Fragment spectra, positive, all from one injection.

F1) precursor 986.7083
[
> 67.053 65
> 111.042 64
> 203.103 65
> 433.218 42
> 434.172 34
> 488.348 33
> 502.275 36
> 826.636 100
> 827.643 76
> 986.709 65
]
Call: Formula: undetermined. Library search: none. Observed at 12.1 min.

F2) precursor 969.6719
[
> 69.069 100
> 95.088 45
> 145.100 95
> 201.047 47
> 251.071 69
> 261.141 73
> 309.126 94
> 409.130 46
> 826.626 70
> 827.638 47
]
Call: Low-mass fragments fit 145.100 C11H13+, 69.069 C5H9+. Formula: undetermined. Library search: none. Observed at 12.1 min.

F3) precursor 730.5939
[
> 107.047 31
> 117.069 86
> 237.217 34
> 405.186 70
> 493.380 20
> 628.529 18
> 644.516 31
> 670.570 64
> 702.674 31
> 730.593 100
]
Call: Mass differences fit C2H4O2 to 670.570. Low-mass fragments fit 117.069 C9H9+. Formula: undetermined. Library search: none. Observed at 12.1 min.

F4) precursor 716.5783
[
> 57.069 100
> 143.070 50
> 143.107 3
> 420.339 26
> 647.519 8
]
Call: Low-mass fragments fit 143.070 C7H11O3+, 57.069 C4H9+. Formula: undetermined. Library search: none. Observed at 12.1 min.

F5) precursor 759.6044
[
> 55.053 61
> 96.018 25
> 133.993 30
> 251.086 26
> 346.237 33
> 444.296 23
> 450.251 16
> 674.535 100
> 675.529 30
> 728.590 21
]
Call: Low-mass fragments fit 96.018 C3H2N3O+. Formula: undetermined. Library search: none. Observed at 12.2 min.

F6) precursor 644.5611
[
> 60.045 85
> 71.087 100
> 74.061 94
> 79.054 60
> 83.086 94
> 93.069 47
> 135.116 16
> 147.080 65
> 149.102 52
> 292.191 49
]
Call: Low-mass fragments fit 135.116 C10H15+, 93.069 C7H9+, 79.054 C6H7+, 60.045 C2H6NO+. Formula: undetermined. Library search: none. Observed at 12.2 min.

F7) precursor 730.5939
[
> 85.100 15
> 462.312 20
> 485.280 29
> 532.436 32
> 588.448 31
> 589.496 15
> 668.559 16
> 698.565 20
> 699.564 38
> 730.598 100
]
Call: Mass differences fit CH4O to 698.565. Low-mass fragments fit 85.100 C6H13+. Formula: undetermined. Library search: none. Observed at 12.2 min.

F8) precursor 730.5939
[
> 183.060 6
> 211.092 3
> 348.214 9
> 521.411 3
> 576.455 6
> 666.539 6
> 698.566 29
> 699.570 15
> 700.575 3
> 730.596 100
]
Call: Mass differences fit CH4O to 698.566. Tentative formulas, best first: C40H80N3O8+, score 0.10. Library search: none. Observed at 12.2 min.

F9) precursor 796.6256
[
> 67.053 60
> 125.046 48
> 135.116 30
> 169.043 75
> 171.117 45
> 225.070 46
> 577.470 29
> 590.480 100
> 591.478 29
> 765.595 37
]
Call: Low-mass fragments fit 135.116 C10H15+. Formula: undetermined. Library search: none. Observed at 12.2 min.

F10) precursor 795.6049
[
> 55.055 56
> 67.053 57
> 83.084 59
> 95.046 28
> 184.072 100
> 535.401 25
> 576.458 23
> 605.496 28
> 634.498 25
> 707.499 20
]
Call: Low-mass fragments fit 67.053 C5H7+. Formula: undetermined. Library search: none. Observed at 12.3 min.

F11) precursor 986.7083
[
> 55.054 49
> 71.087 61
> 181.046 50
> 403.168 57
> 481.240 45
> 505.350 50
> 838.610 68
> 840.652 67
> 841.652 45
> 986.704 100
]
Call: Low-mass fragments fit 55.054 C4H7+. Formula: undetermined. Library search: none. Observed at 12.3 min.

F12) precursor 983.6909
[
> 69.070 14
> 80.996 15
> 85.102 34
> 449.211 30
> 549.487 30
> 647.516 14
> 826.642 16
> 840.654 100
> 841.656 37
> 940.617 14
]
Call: Low-mass fragments fit 85.102 C6H13+, 69.070 C5H9+. Formula: undetermined. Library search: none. Observed at 12.3 min.

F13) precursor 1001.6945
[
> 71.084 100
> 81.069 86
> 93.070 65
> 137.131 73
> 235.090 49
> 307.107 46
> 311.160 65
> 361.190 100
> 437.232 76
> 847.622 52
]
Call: Low-mass fragments fit 137.131 C10H17+, 93.070 C7H9+. Formula: undetermined. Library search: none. Observed at 12.4 min.

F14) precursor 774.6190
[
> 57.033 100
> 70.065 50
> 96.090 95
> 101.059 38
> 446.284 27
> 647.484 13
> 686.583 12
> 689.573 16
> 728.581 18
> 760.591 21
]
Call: Low-mass fragments fit 101.059 C5H9O2+, 70.065 C4H8N+, 57.033 C3H5O+. Commonly read as 70.065 (proline immonium), though other structures fit. Formula: undetermined. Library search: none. Observed at 12.4 min.

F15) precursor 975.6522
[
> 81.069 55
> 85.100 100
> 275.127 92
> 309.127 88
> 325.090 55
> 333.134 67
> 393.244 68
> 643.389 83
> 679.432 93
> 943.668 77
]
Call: Low-mass fragments fit 85.100 C6H13+, 81.069 C6H9+. Formula: undetermined. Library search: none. Observed at 12.4 min.

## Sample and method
Species: Tunicata
Mass spectrometer: 6545 Q-TOF LC/MS
Study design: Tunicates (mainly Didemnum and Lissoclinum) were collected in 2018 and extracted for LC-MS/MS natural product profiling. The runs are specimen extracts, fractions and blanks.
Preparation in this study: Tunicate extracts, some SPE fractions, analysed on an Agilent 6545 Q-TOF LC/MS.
Method: Agilent 6545 Q-TOF LC/MS
Material: tunicate
Data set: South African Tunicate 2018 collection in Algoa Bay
